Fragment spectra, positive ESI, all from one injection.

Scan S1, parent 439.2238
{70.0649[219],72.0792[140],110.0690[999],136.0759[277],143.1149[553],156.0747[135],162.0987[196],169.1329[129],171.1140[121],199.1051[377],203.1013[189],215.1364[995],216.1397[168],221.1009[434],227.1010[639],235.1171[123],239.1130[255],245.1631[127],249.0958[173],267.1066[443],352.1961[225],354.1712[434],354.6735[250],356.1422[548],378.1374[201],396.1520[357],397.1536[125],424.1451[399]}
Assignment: Fragments with one fitting formula: 169.1329 C9H17N2O+, 72.0792 C4H10N+, 70.0649 C4H8N+. RT 2.3 min.

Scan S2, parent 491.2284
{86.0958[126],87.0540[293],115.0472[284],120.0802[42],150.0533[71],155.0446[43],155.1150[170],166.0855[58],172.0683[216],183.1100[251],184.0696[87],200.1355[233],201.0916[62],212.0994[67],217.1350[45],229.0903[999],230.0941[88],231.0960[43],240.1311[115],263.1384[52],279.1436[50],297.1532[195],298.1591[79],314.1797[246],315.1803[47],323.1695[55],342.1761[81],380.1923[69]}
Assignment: Likely formula C19H34N6O7S ([M+H]+, ion C19H35N6O7S+). Class: Polypeptides. (p = 0.89). RT 2.3 min.
Peak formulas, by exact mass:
380.1923 = C14H30N5O5S+ loss of C5H5NO2
240.1311 = C11H18N3O3+
229.0903 = C8H13N4O4+
217.1350 = C10H21N2OS+
212.0994 = C9H14N3O3+
184.0696 = C7H10N3O3+
183.1100 = C9H15N2O2+
166.0855 = C9H12NO2+
155.0446 = C6H7N2O3+
150.0533 = C8H8NO2+
87.0540 = C3H7N2O+
86.0958 = C5H12N+

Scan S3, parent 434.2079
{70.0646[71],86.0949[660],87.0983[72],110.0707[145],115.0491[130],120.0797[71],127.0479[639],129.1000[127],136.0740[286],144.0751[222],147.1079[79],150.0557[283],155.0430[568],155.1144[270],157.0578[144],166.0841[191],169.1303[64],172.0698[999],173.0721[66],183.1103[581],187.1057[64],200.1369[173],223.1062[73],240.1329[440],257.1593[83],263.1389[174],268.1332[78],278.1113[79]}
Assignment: Likely formula C17H31N5O6S ([M+H]+, ion C17H32N5O6S+). (p = 0.74). RT 2.3 min.
Peak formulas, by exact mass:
268.1332 = C14H22NO2S+ loss of C3H10N4O4
263.1389 = C11H23N2O3S+ loss of C6H9N3O3
223.1062 = C11H15N2O3+
200.1369 = C9H18N3O2+
187.1057 = C8H15N2O3+
183.1103 = C9H15N2O2+
172.0698 = C6H10N3O3+
166.0841 = C9H12NO2+
155.0430 = C6H7N2O3+
150.0557 = C5H12NO2S+
144.0751 = C5H10N3O2+
129.1000 = C6H13N2O+
127.0479 = C5H7N2O2+
115.0491 = C4H7N2O2+
110.0707 = C5H8N3+
86.0949 = C5H12N+
70.0646 = C4H8N+

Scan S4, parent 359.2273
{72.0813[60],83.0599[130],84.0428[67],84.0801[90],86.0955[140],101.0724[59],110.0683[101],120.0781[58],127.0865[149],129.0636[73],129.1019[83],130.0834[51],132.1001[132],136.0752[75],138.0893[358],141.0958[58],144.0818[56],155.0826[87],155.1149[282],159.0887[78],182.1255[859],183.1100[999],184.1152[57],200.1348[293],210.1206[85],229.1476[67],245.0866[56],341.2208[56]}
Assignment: Tentatively Gln-Val-Leu, CC(C)CC(NC(=O)C(NC(=O)C(N)CCC(N)=O)C(C)C)C(=O)O or a related isomer (C16H30N4O5, [M+H]+). (p = 0.52). RT 2.3 min.
Peak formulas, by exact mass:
245.0866 = C8H13N4O5+ loss of C8H18
210.1206 = C10H16N3O2+ loss of C6H15NO3
183.1100 = C9H15N2O2+ loss of C7H16N2O3
182.1255 = C9H16N3O+ loss of C7H15NO4
159.0887 = C10H11N2+
155.1149 = C8H15N2O+
155.0826 = C12H11+
138.0893 = C8H12NO+
132.1001 = C6H14NO2+
129.1019 = C6H13N2O+
129.0636 = C5H9N2O2+
127.0865 = C6H11N2O+
86.0955 = C5H12N+
84.0801 = C5H10N+
84.0428 = C4H6NO+
83.0599 = C4H7N2+
72.0813 = C4H10N+
Ranked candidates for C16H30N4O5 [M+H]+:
37% Gln-Val-Leu, CC(C)CC(NC(=O)C(NC(=O)C(N)CCC(N)=O)C(C)C)C(=O)O
11% Gln-Val-Ile, CCC(C)C(NC(=O)C(NC(=O)C(N)CCC(N)=O)C(C)C)C(=O)O
52% something else

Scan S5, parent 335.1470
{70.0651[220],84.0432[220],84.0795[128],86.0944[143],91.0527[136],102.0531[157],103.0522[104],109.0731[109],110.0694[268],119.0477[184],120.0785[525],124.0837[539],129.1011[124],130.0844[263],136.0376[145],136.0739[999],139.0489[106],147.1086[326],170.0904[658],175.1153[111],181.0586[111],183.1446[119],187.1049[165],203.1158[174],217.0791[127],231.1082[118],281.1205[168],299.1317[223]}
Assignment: Fragments with one fitting formula: 102.0531 C4H8NO2+, 86.0944 C5H12N+, 84.0795 C5H10N+, 70.0651 C4H8N+. RT 2.4 min.

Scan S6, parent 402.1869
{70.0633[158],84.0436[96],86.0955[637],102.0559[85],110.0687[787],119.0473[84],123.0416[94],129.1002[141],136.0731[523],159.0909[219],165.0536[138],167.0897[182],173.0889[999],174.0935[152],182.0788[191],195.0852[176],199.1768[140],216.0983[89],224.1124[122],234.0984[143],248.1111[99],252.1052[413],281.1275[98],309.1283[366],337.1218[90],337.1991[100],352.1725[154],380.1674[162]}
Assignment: Fragments with one fitting formula: 86.0955 C5H12N+, 84.0436 C4H6NO+, 70.0633 C4H8N+. Candidate ion formulas, none certain: C17H28N3O8+ (85% of fragment height). RT 2.4 min.

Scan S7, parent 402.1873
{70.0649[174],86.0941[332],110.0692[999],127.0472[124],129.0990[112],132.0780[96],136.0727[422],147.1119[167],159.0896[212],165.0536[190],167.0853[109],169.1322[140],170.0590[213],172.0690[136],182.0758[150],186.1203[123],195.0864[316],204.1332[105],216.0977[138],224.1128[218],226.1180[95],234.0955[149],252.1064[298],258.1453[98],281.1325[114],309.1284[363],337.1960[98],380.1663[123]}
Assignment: Fragments with one fitting formula: 86.0941 C5H12N+, 70.0649 C4H8N+. RT 2.5 min.

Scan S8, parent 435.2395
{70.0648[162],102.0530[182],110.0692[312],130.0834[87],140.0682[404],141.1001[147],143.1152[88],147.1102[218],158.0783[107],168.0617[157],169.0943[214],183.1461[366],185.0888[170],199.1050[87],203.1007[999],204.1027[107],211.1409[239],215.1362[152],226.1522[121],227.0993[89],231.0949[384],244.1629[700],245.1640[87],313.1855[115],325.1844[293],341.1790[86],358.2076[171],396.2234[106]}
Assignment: Likely magnesium adduct ion: MgC15H38N3O8Na+. (p = 0.59). RT 2.5 min.

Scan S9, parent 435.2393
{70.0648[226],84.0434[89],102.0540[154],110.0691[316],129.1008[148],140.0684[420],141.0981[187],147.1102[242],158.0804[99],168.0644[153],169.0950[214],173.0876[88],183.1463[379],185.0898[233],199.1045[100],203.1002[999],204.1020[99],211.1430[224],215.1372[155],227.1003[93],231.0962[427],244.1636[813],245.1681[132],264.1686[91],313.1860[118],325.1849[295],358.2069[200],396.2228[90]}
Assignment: Likely magnesium adduct ion: MgC15H38N3O8Na+. (p = 0.59). RT 2.5 min.

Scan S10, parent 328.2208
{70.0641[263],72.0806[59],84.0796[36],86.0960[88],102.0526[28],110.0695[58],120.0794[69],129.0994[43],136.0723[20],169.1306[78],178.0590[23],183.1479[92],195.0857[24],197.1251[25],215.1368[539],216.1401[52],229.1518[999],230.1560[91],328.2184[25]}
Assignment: Tentatively CCC(C)C(NC(=O)C1CCCN1C(=O)C(N)C(C)C)C(=O)O or a related isomer (C16H29N3O4, [M+H]+). (p = 0.52). RT 2.6 min.
Peak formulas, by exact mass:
328.2184 = C16H30N3O4+ precursor
229.1518 = C11H21N2O3+ loss of C5H9NO
215.1368 = C10H19N2O3+ loss of C6H11NO
183.1479 = C10H19N2O+ loss of C6H11NO3
169.1306 = C9H17N2O+ loss of C7H13NO3
129.0994 = C6H13N2O+ loss of C10H17NO3
110.0695 = C5H8N3+
86.0960 = C5H12N+
72.0806 = C4H10N+
70.0641 = C4H8N+
Ranked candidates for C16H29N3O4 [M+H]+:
32% CCC(C)C(NC(=O)C1CCCN1C(=O)C(N)C(C)C)C(=O)O
21% Diprotin B, CC(C)CC(NC(=O)C1CCCN1C(=O)C(N)C(C)C)C(=O)O
4% Ile-Pro-Val, CCC(C)C(N)C(=O)N1CCCC1C(=O)NC(C(=O)O)C(C)C
43% something else

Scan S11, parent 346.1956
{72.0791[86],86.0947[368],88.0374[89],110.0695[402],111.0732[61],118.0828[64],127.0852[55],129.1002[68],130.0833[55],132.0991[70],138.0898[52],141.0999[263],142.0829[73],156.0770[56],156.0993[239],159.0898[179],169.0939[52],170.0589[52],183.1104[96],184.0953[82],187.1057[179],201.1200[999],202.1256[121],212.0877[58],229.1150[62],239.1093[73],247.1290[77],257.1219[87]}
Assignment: Likely formula C15H27N3O6 ([M+H]+, ion C15H28N3O6+). (p = 0.94). RT 2.6 min.
Peak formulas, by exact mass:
229.1150 = C10H17N2O4+ loss of C5H11NO2
212.0877 = C10H14NO4+ loss of C5H14N2O2
201.1200 = C9H17N2O3+ loss of C6H11NO3
187.1057 = C8H15N2O3+ loss of C7H13NO3
184.0953 = C9H14NO3+ loss of C6H14N2O3
183.1104 = C9H15N2O2+ loss of C6H13NO4
170.0589 = C11H8NO+ loss of C4H20N2O5
169.0939 = C8H13N2O2+ loss of C7H15NO4
159.0898 = C10H11N2+ loss of C5H17NO6
156.0993 = C8H14NO2+ loss of C7H14N2O4
141.0999 = C7H13N2O+
138.0898 = C8H12NO+
132.0991 = C6H14NO2+
130.0833 = C6H12NO2+
129.1002 = C6H13N2O+
127.0852 = C6H11N2O+
110.0695 = C5H8N3+
88.0374 = C3H6NO2+
86.0947 = C5H12N+
72.0791 = C4H10N+
Ranked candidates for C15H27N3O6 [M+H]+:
15% Asp-Ile-Val, CCC(C)C(NC(=O)C(N)CC(=O)O)C(=O)NC(C(=O)O)C(C)C
12% Asp-Leu-Val, CC(C)CC(NC(=O)C(N)CC(=O)O)C(=O)NC(C(=O)O)C(C)C
73% something else

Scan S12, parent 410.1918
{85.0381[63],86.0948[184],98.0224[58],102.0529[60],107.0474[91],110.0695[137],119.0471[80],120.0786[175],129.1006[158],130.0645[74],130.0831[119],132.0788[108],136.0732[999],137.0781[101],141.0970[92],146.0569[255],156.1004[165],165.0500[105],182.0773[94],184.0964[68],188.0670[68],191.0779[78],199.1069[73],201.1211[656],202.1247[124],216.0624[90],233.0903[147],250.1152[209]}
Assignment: Likely formula C19H27N3O7 ([M+H]+, ion C19H28N3O7+). Class: Polypeptides. (p = 0.90). RT 2.7 min.
Peak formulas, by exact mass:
250.1152 = C12H16N3O3+ loss of C7H12O4
233.0903 = C12H13N2O3+ loss of C7H15NO4
216.0624 = C12H10NO3+ loss of C7H18N2O4
201.1211 = C9H17N2O3+
199.1069 = C9H15N2O3+
191.0779 = C10H11N2O2+
188.0670 = C11H10NO2+
184.0964 = C9H14NO3+
182.0773 = C9H12NO3+
165.0500 = C4H9N2O5+
156.1004 = C8H14NO2+
146.0569 = C9H8NO+
132.0788 = C9H10N+
130.0645 = C9H8N+
129.1006 = C6H13N2O+
119.0471 = C8H7O+
110.0695 = C5H8N3+
107.0474 = C7H7O+
102.0529 = C4H8NO2+
98.0224 = C4H4NO2+
86.0948 = C5H12N+
85.0381 = C3H5N2O+
Ranked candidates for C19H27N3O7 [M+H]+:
30% Asp-Leu-Tyr, CC(C)CC(NC(=O)C(N)CC(=O)O)C(=O)NC(Cc1ccc(O)cc1)C(=O)O
7% Asp-Ile-Tyr, CCC(C)C(NC(=O)C(N)CC(=O)O)C(=O)NC(Cc1ccc(O)cc1)C(=O)O
63% something else

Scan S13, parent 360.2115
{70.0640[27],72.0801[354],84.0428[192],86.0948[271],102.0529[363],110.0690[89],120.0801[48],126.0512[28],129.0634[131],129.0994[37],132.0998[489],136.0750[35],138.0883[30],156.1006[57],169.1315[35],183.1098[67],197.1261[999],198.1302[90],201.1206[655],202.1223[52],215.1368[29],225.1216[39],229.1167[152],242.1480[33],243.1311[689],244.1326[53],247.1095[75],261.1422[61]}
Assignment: Tentatively Glu-Leu-Val, CC(C)CC(NC(=O)C(N)CCC(=O)O)C(=O)NC(C(=O)O)C(C)C or a related isomer (C16H29N3O6, [M+H]+). (p = 0.52). RT 2.7 min.
Peak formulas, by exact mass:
261.1422 = C11H21N2O5+ loss of C5H9NO
243.1311 = C11H19N2O4+ loss of C5H11NO2
229.1167 = C10H17N2O4+ loss of C6H13NO2
201.1206 = C9H17N2O3+ loss of C7H13NO3
197.1261 = C10H17N2O2+ loss of C6H13NO4
183.1098 = C9H15N2O2+ loss of C7H15NO4
156.1006 = C8H14NO2+
132.0998 = C6H14NO2+
129.0634 = C5H9N2O2+
110.0690 = C5H8N3+
102.0529 = C4H8NO2+
86.0948 = C5H12N+
84.0428 = C4H6NO+
72.0801 = C4H10N+
Ranked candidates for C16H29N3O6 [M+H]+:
11% Val-Glu-Leu, CC(C)CC(NC(=O)C(CCC(=O)O)NC(=O)C(N)C(C)C)C(=O)O
6% Glu-Leu-Val, CC(C)CC(NC(=O)C(N)CCC(=O)O)C(=O)NC(C(=O)O)C(C)C
6% Val-Glu-Ile, CCC(C)C(NC(=O)C(CCC(=O)O)NC(=O)C(N)C(C)C)C(=O)O
4% Glu-Val-Leu, CC(C)CC(NC(=O)C(NC(=O)C(N)CCC(=O)O)C(C)C)C(=O)O
3% Glu-Ile-Val, CCC(C)C(NC(=O)C(N)CCC(=O)O)C(=O)NC(C(=O)O)C(C)C
70% something else

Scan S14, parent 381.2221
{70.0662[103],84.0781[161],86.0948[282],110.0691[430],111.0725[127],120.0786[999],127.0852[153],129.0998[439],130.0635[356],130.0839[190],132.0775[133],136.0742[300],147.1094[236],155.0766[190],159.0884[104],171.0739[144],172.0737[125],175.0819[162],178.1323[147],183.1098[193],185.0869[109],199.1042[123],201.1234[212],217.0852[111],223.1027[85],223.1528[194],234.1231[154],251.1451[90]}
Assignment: Fragments with one fitting formula: 86.0948 C5H12N+. RT 2.7 min.

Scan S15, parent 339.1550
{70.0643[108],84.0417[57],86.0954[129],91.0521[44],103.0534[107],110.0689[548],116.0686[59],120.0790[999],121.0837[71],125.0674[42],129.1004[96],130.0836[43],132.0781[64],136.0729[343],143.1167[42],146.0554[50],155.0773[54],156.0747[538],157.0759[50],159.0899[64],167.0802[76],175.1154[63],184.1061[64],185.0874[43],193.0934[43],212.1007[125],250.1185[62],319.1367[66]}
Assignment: Fragments with one fitting formula: 116.0686 C5H10NO2+, 103.0534 C8H7+, 86.0954 C5H12N+, 70.0643 C4H8N+. RT 2.7 min.

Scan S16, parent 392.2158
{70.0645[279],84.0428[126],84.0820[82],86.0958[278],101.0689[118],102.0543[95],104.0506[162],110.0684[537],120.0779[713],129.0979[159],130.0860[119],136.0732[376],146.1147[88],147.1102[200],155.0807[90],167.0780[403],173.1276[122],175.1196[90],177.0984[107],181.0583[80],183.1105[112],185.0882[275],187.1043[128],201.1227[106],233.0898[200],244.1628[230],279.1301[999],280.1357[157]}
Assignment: Likely formula C20H29N3O5 ([M+H]+, ion C20H30N3O5+). (p = 0.88). RT 2.7 min.
Peak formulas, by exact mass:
279.1301 = C14H19N2O4+ loss of C6H11NO
244.1628 = C11H22N3O3+ loss of C9H8O2
233.0898 = C12H13N2O3+ loss of C8H17NO2
201.1227 = C9H17N2O3+ loss of C11H13NO2
187.1043 = C8H15N2O3+
185.0882 = C8H13N2O3+
183.1105 = C9H15N2O2+
181.0583 = C8H9N2O3+
175.1196 = C11H15N2+
173.1276 = C8H17N2O2+
167.0780 = C8H11N2O2+
155.0807 = C7H11N2O2+
147.1102 = C6H15N2O2+
146.1147 = C7H16NO2+
130.0860 = C6H12NO2+
102.0543 = C4H8NO2+
101.0689 = C4H9N2O+
86.0958 = C5H12N+
84.0428 = C4H6NO+
70.0645 = C4H8N+
Ranked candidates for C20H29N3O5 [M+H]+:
6% Ile-Pro-Tyr, CCC(C)C(N)C(=O)N1CCCC1C(=O)NC(Cc1ccc(O)cc1)C(=O)O
6% Leu-Pro-Tyr, CC(C)CC(N)C(=O)N1CCCC1C(=O)NC(Cc1ccc(O)cc1)C(=O)O
88% something else

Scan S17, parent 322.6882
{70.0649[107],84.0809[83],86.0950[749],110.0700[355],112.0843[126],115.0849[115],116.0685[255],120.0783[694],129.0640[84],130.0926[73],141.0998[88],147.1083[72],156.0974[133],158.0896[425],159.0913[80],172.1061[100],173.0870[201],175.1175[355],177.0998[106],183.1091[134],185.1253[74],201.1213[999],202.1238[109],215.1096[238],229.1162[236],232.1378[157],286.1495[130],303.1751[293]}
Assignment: Fragments with one fitting formula: 116.0685 C5H10NO2+, 115.0849 C5H11N2O+, 86.0950 C5H12N+, 84.0809 C5H10N+, 70.0649 C4H8N+. RT 2.8 min.

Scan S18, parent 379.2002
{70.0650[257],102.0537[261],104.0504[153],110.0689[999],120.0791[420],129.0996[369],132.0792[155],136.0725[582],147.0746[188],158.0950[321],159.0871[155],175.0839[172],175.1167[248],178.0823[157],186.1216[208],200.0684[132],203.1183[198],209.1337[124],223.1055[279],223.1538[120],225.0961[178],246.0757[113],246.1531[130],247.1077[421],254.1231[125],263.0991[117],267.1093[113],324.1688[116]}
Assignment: Fragments with one fitting formula: 158.0950 C11H12N+, 102.0537 C4H8NO2+, 70.0650 C4H8N+. RT 2.8 min.

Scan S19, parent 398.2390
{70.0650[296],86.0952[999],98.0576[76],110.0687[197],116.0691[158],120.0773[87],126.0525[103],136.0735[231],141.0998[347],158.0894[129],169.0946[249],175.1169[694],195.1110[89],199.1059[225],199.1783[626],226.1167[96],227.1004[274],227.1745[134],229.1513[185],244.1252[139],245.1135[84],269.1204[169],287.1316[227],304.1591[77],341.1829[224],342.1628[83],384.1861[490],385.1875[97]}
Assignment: Tentative composition C18H32N5O5+. The call may need more than this one scan. (p = 0.52). RT 2.8 min.
Peak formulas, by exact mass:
287.1316 = C11H19N4O5+ loss of C7H13N
269.1204 = C11H17N4O4+ loss of C7H15NO
245.1135 = C15H17O3+ loss of C3H15N5O2
244.1252 = C10H18N3O4+ loss of C8H14N2O
229.1513 = C11H21N2O3+ loss of C7H11N3O2
227.1745 = C12H23N2O2+ loss of C6H9N3O3
227.1004 = C10H15N2O4+ loss of C8H17N3O
226.1167 = C10H16N3O3+ loss of C8H16N2O2
199.1783 = C11H23N2O+ loss of C7H9N3O4
199.1059 = C9H15N2O3+ loss of C9H17N3O2
195.1110 = C10H15N2O2+
175.1169 = C6H15N4O2+
169.0946 = C8H13N2O2+
158.0894 = C6H12N3O2+
141.0998 = C7H13N2O+
126.0525 = C6H8NO2+
116.0691 = C5H10NO2+
110.0687 = C5H8N3+
86.0952 = C5H12N+
70.0650 = C4H8N+

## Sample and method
Organism: Mus musculus
MS platform: impact
Preparation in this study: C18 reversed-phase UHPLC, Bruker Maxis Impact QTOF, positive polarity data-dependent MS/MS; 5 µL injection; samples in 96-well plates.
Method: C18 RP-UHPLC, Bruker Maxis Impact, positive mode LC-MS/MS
